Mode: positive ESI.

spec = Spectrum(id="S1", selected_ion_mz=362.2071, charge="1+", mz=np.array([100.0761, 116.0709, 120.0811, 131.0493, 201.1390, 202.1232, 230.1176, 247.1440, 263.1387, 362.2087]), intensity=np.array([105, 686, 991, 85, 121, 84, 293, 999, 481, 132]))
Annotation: [M+H]+ of C19H27N3O4; a weak lead is Val-Phe-Pro, CC(C)C(N)C(=O)NC(Cc1ccccc1)C(=O)N1CCCC1C(=O)O or something close to it. Likely class: Carboxylic acids and derivatives. It comes off at 4.2 min.
Fragment ions: 100.0761: C5H10NO+; 116.0709: C5H10NO2+; 120.0811: C8H10N+; 131.0493: C9H7O+; 201.1390: C13H17N2+; 202.1232: C13H16NO+; 230.1176: C14H16NO2+; 247.1440: C14H19N2O2+; 263.1387: C14H19N2O3+; 362.2087: C19H28N3O4+ (precursor)

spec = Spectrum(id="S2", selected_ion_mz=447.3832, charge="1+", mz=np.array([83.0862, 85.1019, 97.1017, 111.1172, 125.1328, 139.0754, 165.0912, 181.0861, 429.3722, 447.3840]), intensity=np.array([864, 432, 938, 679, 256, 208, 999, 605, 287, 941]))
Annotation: Likely formula C29H50O3 ([M+H]+, ion C29H51O3+). Likely class: Prenol lipids. It comes off at 8.9 min.
Fragment ions: 83.0862: C6H11+; 85.1019: C6H13+; 97.1017: C7H13+; 111.1172: C8H15+; 125.1328: C9H17+; 139.0754: C8H11O2+; 165.0912: C10H13O2+; 181.0861: C10H13O3+; 429.3722: C29H49O2+; 447.3840: C29H51O3+ (precursor)
Candidates for C29H50O3 [M+H]+, with the chance of each: Tocopherylquinone, CC1=C(C)C(=O)C(CCC(C)(O)CCCC(C)CCCC(C)CCCC(C)C)=C(C)C1=O, p=28%; Cc1c(O)c(C)c2c(c1CO)OC(C)(CCCC(C)CCCC(C)CCCC(C)C)CC2, p=13%; CC1=C(C)C2(O)OC(C)(CCCC(C)CCCC(C)CCCC(C)C)CCC2=C(C)C1=O, p=8%; Cc1c(C)c2c(c(C)c1OO)CCC(C)(CCCC(C)CCCC(C)CCCC(C)C)O2, p=7%; CC1=C(C)C2=C(CCC(C)(CCCC(C)CCCC(C)CCCC(C)C)O2)C(C)(O)C1=O, p=7%; none of these, p=37%

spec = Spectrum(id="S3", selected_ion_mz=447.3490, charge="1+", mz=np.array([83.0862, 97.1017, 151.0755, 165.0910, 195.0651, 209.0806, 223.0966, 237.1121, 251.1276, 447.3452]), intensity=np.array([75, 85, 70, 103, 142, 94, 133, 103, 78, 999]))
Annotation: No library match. No confident formula. It comes off at 8.6 min.

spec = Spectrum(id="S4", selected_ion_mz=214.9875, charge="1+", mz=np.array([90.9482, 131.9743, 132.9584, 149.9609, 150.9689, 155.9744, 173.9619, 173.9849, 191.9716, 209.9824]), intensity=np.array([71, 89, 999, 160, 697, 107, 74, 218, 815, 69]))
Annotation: Likely inorganic or metal-containing ion. It comes off at 3.4 min.

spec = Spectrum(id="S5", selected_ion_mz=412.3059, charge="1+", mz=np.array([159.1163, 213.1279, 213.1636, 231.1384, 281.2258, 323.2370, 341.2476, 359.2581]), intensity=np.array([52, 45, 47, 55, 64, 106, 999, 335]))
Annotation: Tentatively Norcholic acid, CC(CC(=O)O)C1CCC2C3C(O)CC4CC(O)CCC4(C)C3CC(O)C12C (C23H38O5, [M+NH4]+). Likely class: Steroids and steroid derivatives. It comes off at 6.8 min.
Fragment ions: 159.1163: C12H15+; 213.1279: C15H17O+; 213.1636: C16H21+; 323.2370: C23H31O+; 341.2476: C23H33O2+; 359.2581: C23H35O3+
Candidates for C23H38O5 [M+NH4]+, with the chance of each: Norcholic acid, CC(CC(=O)O)C1CCC2C3C(O)CC4CC(O)CCC4(C)C3CC(O)C12C, p=53%; CC(CCC(=O)O)C1CCC2C1C(O)CC1C2C(O)CC2CC(O)CCC21C, p=8%; CC(CCC(=O)O)C1CCC2C3C(O)CC4CC(O)CCC4C3CC(O)C12C, p=5%; Noravicholic acid, CC(CC(=O)O)C1C(O)CC2C3C(O)CC4CC(O)CCC4(C)C3CCC21C, p=4%; CC(CCC(=O)O)C1C(O)CC2C1CCC1C2C(O)CC2CC(O)CCC21C, p=4%; none of these, p=26%

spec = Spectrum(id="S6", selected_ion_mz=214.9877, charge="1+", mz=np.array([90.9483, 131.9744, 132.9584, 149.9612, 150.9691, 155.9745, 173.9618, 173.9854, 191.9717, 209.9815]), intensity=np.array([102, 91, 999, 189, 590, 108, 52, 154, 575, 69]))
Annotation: Likely inorganic or metal-containing ion. It comes off at 5.7 min.

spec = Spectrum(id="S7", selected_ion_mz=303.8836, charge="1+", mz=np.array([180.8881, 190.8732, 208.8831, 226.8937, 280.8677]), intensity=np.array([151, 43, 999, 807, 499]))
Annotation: Likely inorganic or metal-containing ion. It comes off at 0.3 min.

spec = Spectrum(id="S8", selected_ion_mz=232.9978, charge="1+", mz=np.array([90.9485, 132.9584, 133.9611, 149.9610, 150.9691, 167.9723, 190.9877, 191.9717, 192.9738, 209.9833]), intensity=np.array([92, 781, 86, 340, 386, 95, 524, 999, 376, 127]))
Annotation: Likely inorganic or metal-containing ion. It comes off at 4.2 min.

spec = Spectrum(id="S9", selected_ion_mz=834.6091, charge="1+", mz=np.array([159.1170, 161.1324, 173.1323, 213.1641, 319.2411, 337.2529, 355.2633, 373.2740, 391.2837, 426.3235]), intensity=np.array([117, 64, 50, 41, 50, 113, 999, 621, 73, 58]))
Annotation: Ion formula probably C48H84NO10+. It comes off at 6.8 min.
Fragment ions: 159.1170: C12H15+; 161.1324: C12H17+; 173.1323: C13H17+; 213.1641: C16H21+; 337.2529: C24H33O+; 355.2633: C24H35O2+; 373.2740: C24H37O3+; 391.2837: C24H39O4+

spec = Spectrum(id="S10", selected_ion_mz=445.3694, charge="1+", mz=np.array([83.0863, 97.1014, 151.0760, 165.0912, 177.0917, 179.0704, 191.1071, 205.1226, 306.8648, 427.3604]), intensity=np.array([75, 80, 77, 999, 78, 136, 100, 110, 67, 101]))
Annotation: Ion formula probably C29H49O3+. Likely class: Prenol lipids. This scan alone may not settle the call. It comes off at 8.8 min.
Fragment ions: 83.0863: C6H11+; 97.1014: C7H13+; 151.0760: C9H11O2+; 165.0912: C10H13O2+; 177.0917: C11H13O2+; 179.0704: C10H11O3+; 191.1071: C12H15O2+; 205.1226: C13H17O2+
Candidates for C29H48O3 [M+H]+, with the chance of each: Cc1c(C)c2c(c(C)c1O)CC(=O)C(C)(CCCC(C)CCCC(C)CCCC(C)C)O2, p=8%; Cc1c(C)c2c(c(C)c1O)CCC(C)(CCCC(C)CCCC(C)CCCC1(C)CO1)O2 (in silico), p=6%; Cc1c(C)c2c(c(C)c1O)CCC(C)(CCCC(C)CCCC(C)CCC1OC1(C)C)O2 (in silico), p=3%; none of these, p=83%

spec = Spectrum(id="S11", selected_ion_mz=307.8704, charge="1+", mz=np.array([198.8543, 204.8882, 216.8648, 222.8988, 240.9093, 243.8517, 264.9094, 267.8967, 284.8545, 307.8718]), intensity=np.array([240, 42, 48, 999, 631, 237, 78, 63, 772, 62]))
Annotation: Likely inorganic or metal-containing ion. It comes off at 0.3 min.

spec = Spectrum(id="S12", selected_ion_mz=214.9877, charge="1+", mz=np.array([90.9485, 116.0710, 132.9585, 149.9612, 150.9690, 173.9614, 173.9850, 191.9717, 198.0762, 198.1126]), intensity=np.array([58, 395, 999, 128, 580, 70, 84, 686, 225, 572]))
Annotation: Likely inorganic or metal-containing ion. It comes off at 1.0 min.

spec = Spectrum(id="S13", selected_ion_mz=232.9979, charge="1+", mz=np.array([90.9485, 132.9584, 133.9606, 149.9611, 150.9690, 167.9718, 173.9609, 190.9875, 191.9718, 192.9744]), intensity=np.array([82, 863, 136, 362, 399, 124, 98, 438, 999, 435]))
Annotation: Likely inorganic or metal-containing ion. It comes off at 4.6 min.

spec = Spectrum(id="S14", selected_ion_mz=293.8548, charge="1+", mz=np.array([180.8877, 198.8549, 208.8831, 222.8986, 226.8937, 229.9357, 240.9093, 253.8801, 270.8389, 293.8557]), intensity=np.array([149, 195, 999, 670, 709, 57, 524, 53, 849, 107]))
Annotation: Likely inorganic or metal-containing ion. It comes off at 0.3 min.

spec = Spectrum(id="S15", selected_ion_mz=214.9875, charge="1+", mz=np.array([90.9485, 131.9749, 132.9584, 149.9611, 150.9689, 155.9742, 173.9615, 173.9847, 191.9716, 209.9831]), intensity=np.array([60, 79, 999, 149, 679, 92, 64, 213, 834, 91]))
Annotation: Likely inorganic or metal-containing ion. It comes off at 2.7 min.

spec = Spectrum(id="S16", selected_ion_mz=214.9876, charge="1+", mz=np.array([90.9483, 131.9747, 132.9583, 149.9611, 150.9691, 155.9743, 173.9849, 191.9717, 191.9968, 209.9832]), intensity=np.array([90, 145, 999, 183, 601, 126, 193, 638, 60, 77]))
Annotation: Likely inorganic or metal-containing ion. It comes off at 6.7 min.

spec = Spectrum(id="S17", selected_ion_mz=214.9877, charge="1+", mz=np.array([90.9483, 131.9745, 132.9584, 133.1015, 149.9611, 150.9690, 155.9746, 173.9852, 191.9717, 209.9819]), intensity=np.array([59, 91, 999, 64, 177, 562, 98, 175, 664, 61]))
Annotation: Likely inorganic or metal-containing ion. It comes off at 5.1 min.

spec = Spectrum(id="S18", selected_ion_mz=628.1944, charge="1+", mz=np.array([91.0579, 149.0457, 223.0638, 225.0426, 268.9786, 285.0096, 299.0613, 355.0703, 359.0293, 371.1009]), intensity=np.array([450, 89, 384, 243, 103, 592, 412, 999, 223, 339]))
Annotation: Likely siloxane background ion. It comes off at 8.9 min.

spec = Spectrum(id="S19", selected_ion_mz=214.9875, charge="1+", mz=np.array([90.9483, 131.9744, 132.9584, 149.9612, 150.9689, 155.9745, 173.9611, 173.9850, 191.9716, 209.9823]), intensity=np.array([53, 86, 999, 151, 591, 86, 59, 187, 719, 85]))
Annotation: Likely inorganic or metal-containing ion. It comes off at 4.2 min.

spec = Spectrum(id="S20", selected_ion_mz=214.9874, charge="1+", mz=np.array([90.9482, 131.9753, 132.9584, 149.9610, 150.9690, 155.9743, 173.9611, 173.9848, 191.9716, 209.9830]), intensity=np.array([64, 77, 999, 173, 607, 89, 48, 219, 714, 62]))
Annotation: Likely inorganic or metal-containing ion. It comes off at 3.7 min.

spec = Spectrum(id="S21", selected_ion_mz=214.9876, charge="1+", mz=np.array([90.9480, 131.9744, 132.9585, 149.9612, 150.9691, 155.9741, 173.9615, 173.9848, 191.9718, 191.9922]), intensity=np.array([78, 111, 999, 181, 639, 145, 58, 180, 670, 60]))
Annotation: Likely inorganic or metal-containing ion. It comes off at 6.2 min.

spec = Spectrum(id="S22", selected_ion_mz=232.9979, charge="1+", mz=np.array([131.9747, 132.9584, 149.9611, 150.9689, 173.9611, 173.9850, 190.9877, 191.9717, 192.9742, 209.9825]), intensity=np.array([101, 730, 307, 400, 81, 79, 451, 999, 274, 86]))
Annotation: Likely inorganic or metal-containing ion. It comes off at 2.5 min.

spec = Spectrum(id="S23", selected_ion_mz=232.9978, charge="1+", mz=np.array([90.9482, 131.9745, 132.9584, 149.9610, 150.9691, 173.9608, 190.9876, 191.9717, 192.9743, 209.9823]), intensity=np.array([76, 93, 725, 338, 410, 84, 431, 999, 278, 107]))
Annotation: Likely inorganic or metal-containing ion. It comes off at 3.5 min.

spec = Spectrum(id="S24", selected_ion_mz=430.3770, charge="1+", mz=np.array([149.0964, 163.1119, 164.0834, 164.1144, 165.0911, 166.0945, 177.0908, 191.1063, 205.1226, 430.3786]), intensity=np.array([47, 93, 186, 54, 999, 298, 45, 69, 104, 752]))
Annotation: Ion formula probably C29H49O2+. The selected precursor is its M+1 isotope peak. It comes off at 9.3 min.

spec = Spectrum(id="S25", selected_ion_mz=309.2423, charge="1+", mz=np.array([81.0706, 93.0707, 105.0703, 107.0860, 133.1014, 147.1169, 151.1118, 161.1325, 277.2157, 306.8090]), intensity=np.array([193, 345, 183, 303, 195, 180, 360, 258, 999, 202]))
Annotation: Probably FA 18:3;O methyl ester, C19H32O3, as [M+H]+. It comes off at 8.3 min.
Fragment ions: 81.0706: C6H9+; 93.0707: C7H9+; 105.0703: C8H9+; 107.0860: C8H11+; 133.1014: C10H13+; 147.1169: C11H15+; 151.1118: C10H15O+; 161.1325: C12H17+; 277.2157: C18H29O2+

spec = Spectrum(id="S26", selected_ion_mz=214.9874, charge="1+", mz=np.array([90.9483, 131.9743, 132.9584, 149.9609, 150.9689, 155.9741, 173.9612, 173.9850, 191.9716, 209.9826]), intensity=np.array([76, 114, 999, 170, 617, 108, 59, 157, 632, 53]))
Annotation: Likely inorganic or metal-containing ion. It comes off at 3.0 min.

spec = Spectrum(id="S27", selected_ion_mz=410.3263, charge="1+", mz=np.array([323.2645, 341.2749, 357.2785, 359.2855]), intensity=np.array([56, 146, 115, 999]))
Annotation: Ion formula probably C24H44NO4+. Some main peaks are unassigned, so the spectrum may be mixed. It comes off at 7.7 min.

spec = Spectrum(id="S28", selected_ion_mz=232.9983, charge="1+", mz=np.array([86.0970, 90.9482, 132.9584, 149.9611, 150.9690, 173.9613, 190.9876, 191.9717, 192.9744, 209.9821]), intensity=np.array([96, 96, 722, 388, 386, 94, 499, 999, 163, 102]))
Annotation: Likely inorganic or metal-containing ion. It comes off at 1.0 min.

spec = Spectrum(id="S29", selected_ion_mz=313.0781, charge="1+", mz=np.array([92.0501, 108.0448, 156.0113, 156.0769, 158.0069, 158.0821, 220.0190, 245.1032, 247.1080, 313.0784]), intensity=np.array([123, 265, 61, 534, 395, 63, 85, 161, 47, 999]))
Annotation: [M+H]+ of C12H14N4O4S; a weak lead is Sulfadimethoxine, COc1cc(NS(=O)(=O)c2ccc(N)cc2)nc(OC)n1 or something close to it. The selected precursor is its M+2 isotope peak. It comes off at 6.1 min.

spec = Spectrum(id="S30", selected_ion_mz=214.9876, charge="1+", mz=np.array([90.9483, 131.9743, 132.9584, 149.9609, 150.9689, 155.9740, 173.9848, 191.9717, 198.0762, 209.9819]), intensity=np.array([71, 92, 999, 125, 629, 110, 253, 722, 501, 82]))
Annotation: Likely inorganic or metal-containing ion. It comes off at 1.9 min.

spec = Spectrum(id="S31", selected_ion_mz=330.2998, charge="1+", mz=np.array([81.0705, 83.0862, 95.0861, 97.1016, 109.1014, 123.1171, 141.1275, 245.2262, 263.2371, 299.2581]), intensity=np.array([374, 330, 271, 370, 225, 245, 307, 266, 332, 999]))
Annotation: Likely formula C19H36O3 ([M+NH4]+, ion C19H40NO3+). Likely class: Fatty Acyls. It comes off at 8.6 min.
Fragment ions: 81.0705: C6H9+; 83.0862: C6H11+; 95.0861: C7H11+; 97.1016: C7H13+; 109.1014: C8H13+; 123.1171: C9H15+; 141.1275: C9H17O+; 245.2262: C18H29+; 263.2371: C18H31O+; 299.2581: C18H35O3+

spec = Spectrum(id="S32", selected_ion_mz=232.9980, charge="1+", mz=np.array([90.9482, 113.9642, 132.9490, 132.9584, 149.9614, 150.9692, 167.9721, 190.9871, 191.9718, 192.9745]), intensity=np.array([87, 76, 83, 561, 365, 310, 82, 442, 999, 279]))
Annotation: Likely inorganic or metal-containing ion. It comes off at 5.3 min.

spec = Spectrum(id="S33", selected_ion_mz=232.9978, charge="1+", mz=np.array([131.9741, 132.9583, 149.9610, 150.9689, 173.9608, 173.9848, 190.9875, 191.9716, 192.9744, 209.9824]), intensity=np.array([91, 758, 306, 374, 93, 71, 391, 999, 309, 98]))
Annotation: Likely inorganic or metal-containing ion. It comes off at 2.8 min.

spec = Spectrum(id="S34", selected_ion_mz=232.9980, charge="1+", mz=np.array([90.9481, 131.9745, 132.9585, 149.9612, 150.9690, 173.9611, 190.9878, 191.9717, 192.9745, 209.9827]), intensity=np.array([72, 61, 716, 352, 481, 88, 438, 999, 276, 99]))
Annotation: Likely inorganic or metal-containing ion. It comes off at 1.9 min.

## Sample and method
Organism or sample type: Mus musculus
Mass spectrometer: Q Exactive
Health: healthy
Extract: methanol-water (4:1)
Material: feces
Method: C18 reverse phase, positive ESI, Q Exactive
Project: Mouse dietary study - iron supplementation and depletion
